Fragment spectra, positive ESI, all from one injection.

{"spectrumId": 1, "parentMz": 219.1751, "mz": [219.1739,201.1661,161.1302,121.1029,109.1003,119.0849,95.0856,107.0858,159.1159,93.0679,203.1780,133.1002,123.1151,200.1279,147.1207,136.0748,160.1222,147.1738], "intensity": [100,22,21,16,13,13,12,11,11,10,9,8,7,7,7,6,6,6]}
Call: Composition C15H23O+; not identified further. tR 311 s.

{"spectrumId": 2, "parentMz": 329.1389, "mz": [255.0661,203.0341,302.0656,329.1387,259.0958,273.0769,327.1627,245.0811,227.0689,317.0888,271.0966,256.0706,199.0761,297.1106,204.0377,239.0694,231.0638,274.0825], "intensity": [100,88,84,64,33,30,30,30,20,20,16,13,13,12,10,9,9,9], "assignment": ["C15H11O4+","C11H7O4+","","C19H21O5+ (precursor)","C15H15O4+","C15H13O5+","","C14H13O4+","C14H11O3+","","C16H15O4+","","C13H11O2+","C18H17O4+","","C15H11O3+","C13H11O4+",""]}
Call: Best ion formula, uncertain: C19H21O5+. (p = 0.65). tR 307 s.

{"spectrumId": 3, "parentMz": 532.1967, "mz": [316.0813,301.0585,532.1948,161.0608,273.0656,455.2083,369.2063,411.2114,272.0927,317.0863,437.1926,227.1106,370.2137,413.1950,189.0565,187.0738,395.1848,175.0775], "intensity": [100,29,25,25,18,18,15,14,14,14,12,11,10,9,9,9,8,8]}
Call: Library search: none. Formula: undetermined. tR 297 s.

{"spectrumId": 4, "parentMz": 432.2178, "mz": [200.1077,158.0602,432.2171,201.1098,414.2055,159.0635,314.1418,182.0946,189.0586,167.0742,146.0616,171.0818,200.0679,251.1420,229.0835,396.1904], "intensity": [100,18,16,15,12,9,9,9,7,6,6,5,4,4,4,4], "assignment": ["C13H14NO+","C10H8NO+","C27H30NO4+ (precursor)","","C27H28NO3+","","","","","","","","","C18H19O+","",""]}
Call: Best ion formula, uncertain: C27H30NO4+. (p = 0.83). tR 269 s.

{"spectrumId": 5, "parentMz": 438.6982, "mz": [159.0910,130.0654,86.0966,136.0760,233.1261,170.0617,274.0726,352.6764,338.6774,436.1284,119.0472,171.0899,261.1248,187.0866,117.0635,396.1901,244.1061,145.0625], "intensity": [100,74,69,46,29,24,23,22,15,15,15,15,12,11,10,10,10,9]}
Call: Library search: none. Formula: undetermined. Low-mass fragments fit 159.0910 C10H11N2+, 136.0760 C8H10NO+, 130.0654 C9H8N+, 86.0966 C5H12N+. Commonly read as 159.0910 (tryptophan immonium), 136.0760 (tyrosine immonium), 130.0654 (indole methylene), though other structures fit. tR 218 s.

{"spectrumId": 6, "parentMz": 298.2734, "mz": [280.2635,197.0953,281.2671,169.1014,250.2522,298.2735], "intensity": [100,30,22,9,6,4], "assignment": ["C18H34NO+","","","","C17H32N+","C18H36NO2+ (precursor)"]}
Call: Tentatively the lipid SPB 18:2;O2 (C18H35NO2, [M+H]+). (p = 0.58). tR 371 s.

{"spectrumId": 7, "parentMz": 523.1453, "mz": [275.0919,205.0506,276.0959,257.0797,376.6659,206.0536,259.0977], "intensity": [100,41,14,13,7,4,4], "assignment": ["C15H15O5+","C11H9O4+","","C15H13O4+","","","C15H15O4+"]}
Call: C24H27O13+; most likely C24H26O13 as [M+H]+. No structure assigned. (p = 0.83). tR 214 s.

{"spectrumId": 8, "parentMz": 390.1551, "mz": [300.0861,390.1552,285.0616,372.1451,370.1291,301.0921,388.1424,286.0663,373.1475,213.0542,354.1339,339.1127,312.0930,313.0923,340.1295,228.0665,357.1256], "intensity": [100,46,38,31,20,15,12,10,10,7,6,6,5,4,4,4,4], "assignment": ["C16H14NO5+","C20H24NO7+ (precursor)","C15H11NO5+•","C20H22NO6+","","","","","","C13H9O3+","C20H20NO5+","","","","","C13H10NO3+",""]}
Call: C20H24NO7+; most likely C20H23NO7 as [M+H]+. No structure assigned. (p = 0.77). tR 232 s.

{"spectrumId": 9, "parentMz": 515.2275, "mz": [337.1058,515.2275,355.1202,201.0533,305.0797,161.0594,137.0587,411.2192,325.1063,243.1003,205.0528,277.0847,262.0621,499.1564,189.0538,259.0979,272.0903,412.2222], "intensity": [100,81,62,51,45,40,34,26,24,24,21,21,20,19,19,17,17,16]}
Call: Best ion formula, uncertain: C28H35O9+. A better scan would help confirm this. tR 208 s.

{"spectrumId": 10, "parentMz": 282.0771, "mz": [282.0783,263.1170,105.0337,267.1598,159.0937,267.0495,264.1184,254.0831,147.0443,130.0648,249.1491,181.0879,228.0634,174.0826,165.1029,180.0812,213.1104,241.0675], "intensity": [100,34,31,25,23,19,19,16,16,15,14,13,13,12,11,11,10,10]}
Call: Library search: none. Formula: undetermined. Mass differences fit CO to 254.0831. Low-mass fragments fit 130.0648 C9H8N+. Commonly read as 130.0648 (indole methylene), though other structures fit. tR 201 s.

{"spectrumId": 11, "parentMz": 693.2916, "mz": [369.1302,245.0810,329.1400,370.1382,351.1182,227.0694,347.1540,347.2576,330.1421,349.1468,229.0861,338.1013,310.1066,691.2195,175.0371,228.0726,246.0842,353.1389], "intensity": [100,52,46,21,19,18,17,16,14,12,11,11,10,10,9,9,8,7], "assignment": ["","C14H13O4+","C19H21O5+","","C28H15+","C14H11O3+","C12H27O11+","C22H35O3+","","","C14H13O3+","C16H18O8+•","","","","","","C21H21O5+"]}
Call: Composition C38H45O12+; not identified further. Class: Coumarins and derivatives. (p = 0.99). tR 353 s.

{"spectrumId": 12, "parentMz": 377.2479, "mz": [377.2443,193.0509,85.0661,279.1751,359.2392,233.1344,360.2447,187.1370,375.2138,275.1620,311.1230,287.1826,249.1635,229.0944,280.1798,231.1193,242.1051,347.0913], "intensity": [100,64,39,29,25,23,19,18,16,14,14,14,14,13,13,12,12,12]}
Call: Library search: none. Formula: undetermined. tR 336 s.

{"spectrumId": 13, "parentMz": 477.2853, "mz": [459.2752,251.0682,460.2795,441.2649,139.0751,287.2016,477.2858,185.0829,413.2713,145.1015,423.2570,229.0871,175.0378,327.2301,159.1167,171.1159,185.1323,417.2640], "intensity": [100,27,24,16,15,15,13,12,11,9,9,9,7,7,7,7,7,7], "assignment": ["C27H39O6+","","","C27H37O5+","C8H11O2+","C19H27O2+","C27H41O7+ (precursor)","","","C11H13+","","C14H13O3+","","C22H31O2+","C12H15+","C13H15+","C14H17+","C25H37O5+"]}
Call: Best ion formula, uncertain: C27H41O7+. (p = 0.81). tR 202 s.

{"spectrumId": 14, "parentMz": 602.3914, "mz": [229.1554,379.2473,277.1780,199.1811,602.3941,230.1581,376.2226,227.1753,161.1305,229.0825,213.0895,207.0632,377.2311,237.1843,219.1736,179.0495,474.7395,147.0449], "intensity": [100,25,21,20,20,17,15,14,10,9,8,6,6,6,5,5,5,5], "assignment": ["C11H21N2O3+","","C15H23N3O2+•","C11H23N2O+","C32H52N5O6+ (precursor)","","C20H30N3O4+","C12H23N2O2+","","C9H13N2O5+","","","C22H33O5+","C15H25O2+","C15H23O+","C13H7O+","","C9H7O2+"]}
Call: Best ion formula, uncertain: C32H52N5O6+. (p = 0.83). tR 243 s.
Ranked candidates for C32H51N5O6 [M+H]+: CC(C)CC(N)C(=O)NC(CC(C)C)C(=O)N1CCCC1C(=O)NC(Cc1ccccc1)C(=O)NC(CC(C)C)C(=O)O (0.09); CCC(C)C(N)C(=O)NC(CC(C)C)C(=O)NC(Cc1ccccc1)C(=O)N1CCCC1C(=O)NC(CC(C)C)C(=O)O (0.04); none of these (0.87)

{"spectrumId": 15, "parentMz": 635.2707, "mz": [473.2180,413.1969,207.0634,455.2151,161.0601,283.0967,287.1261,381.1337,474.2256,414.2047,177.0894,393.2169,349.1840,309.1048,411.2152,185.1335,189.0903,243.0991], "intensity": [100,73,47,41,41,40,31,31,31,27,27,26,24,21,21,21,21,21], "assignment": ["C26H33O8+","C24H29O6+","","","C10H9O2+","C17H15O4+","C17H19O4+","C22H21O6+","C26H34O8+•","C24H30O6+•","","","C16H29O8+","","C25H31O5+","C14H17+","C12H13O2+",""]}
Call: Best ion formula, uncertain: C32H43O13+. A better scan would help confirm this. (p = 0.82). tR 231 s.

{"spectrumId": 16, "parentMz": 483.1806, "mz": [259.0966,229.0864,483.1819,229.0503,189.0541,227.0706,281.1172,251.0690,131.0494,252.0715,203.0705,260.1029], "intensity": [100,35,18,18,14,13,13,8,8,6,5,5], "assignment": ["C15H15O4+","C14H13O3+","C30H27O6+ (precursor)","C13H9O4+","C11H9O3+","C14H11O3+","C18H17O3+","C16H11O3+","C9H7O+","","C12H11O3+",""]}
Call: C30H27O6+; most likely C30H26O6 as [M+H]+. No structure assigned. Class: Coumarins and derivatives. (p = 0.80). tR 340 s.

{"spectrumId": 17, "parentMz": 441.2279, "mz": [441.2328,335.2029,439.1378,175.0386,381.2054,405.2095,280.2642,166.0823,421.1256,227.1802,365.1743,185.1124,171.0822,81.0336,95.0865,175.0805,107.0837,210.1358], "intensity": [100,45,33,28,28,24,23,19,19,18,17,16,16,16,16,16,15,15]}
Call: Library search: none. Formula: undetermined. Mass differences fit C2H4O2 to 381.2054. Low-mass fragments fit 81.0336 C5H5O+. tR 231 s.

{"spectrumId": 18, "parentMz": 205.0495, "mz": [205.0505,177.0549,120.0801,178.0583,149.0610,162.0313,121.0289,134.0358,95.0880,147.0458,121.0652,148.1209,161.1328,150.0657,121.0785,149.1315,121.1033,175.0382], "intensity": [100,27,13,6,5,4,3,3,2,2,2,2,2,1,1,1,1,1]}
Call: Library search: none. Formula: undetermined. Mass differences fit CO to 177.0549. Low-mass fragments fit 121.0652 C8H9O+. tR 365 s.

{"spectrumId": 19, "parentMz": 416.2226, "mz": [200.1077,201.1116,158.0606,416.2231,119.0854,182.0963,276.1038], "intensity": [100,15,15,11,8,8,5], "assignment": ["C13H14NO+","","C10H8NO+","C27H30NO3+ (precursor)","C9H11+","C13H12N+",""]}
Call: Best ion formula, uncertain: C27H30NO3+. (p = 0.51). tR 366 s.

{"spectrumId": 20, "parentMz": 259.0961, "mz": [205.0493,259.0957,177.0537,229.0479,206.0527,162.0312,217.0466], "intensity": [100,35,19,13,8,5,5], "assignment": ["C11H9O4+","C15H15O4+ (precursor)","C10H9O3+","","","",""]}
Call: Best ion formula, uncertain: C15H15O4+. A better scan would help confirm this. (p = 0.72). tR 316 s.

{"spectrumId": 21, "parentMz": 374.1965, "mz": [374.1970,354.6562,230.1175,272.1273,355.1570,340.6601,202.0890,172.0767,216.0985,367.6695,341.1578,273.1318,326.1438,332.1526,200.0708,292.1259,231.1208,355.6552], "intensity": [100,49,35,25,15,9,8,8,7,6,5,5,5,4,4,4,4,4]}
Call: Composition C21H28NO5+; not identified further. A better scan would help confirm this. tR 213 s.

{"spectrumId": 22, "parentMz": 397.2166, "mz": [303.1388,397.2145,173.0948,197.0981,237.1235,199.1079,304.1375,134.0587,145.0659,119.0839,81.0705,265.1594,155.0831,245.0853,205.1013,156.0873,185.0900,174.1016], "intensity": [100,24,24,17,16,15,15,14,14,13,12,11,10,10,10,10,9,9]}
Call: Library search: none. Formula: undetermined. Low-mass fragments fit 81.0705 C6H9+. tR 275 s.

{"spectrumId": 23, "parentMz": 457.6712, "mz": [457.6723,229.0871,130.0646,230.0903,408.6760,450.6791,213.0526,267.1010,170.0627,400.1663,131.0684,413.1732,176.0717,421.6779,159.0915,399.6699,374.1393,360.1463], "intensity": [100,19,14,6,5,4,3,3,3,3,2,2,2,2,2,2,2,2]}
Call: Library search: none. Formula: undetermined. Low-mass fragments fit 159.0915 C10H11N2+, 130.0646 C9H8N+. Commonly read as 130.0646 (indole methylene), though other structures fit. tR 218 s.

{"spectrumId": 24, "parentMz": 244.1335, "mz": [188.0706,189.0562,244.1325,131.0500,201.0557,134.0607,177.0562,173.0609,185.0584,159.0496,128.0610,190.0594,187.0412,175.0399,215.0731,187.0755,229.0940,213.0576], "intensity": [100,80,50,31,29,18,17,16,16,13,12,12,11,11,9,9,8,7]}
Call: C15H18NO2+; most likely C15H17NO2 as [M+H]+. No structure assigned. tR 291 s.

{"spectrumId": 25, "parentMz": 199.1116, "mz": [199.1122,157.0658,129.0692,171.0806,184.0884,158.0711,169.0653,128.0633,170.0720,171.1172,183.0797,131.0500,145.0650,141.0690,197.0545,167.0838,181.1004,170.1044], "intensity": [100,41,23,21,17,13,13,13,9,8,7,7,5,5,4,4,4,3], "assignment": ["C14H15O+ (precursor)","","C10H9+","C12H11O+","C13H12O+•","","C12H9O+","","C12H10O+•","C13H15+","C13H11O+","C9H7O+","C10H9O+","C11H9+","","","C14H13+",""]}
Call: Composition C14H15O+; not identified further. (p = 1.00). tR 341 s.

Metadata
Species: Citrus sinensis
Instrument: maXis 4G
Preparation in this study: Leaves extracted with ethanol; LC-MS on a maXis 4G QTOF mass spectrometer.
Extract: ethanol
Method: maXis 4G LC-MS
Material: leaf
Data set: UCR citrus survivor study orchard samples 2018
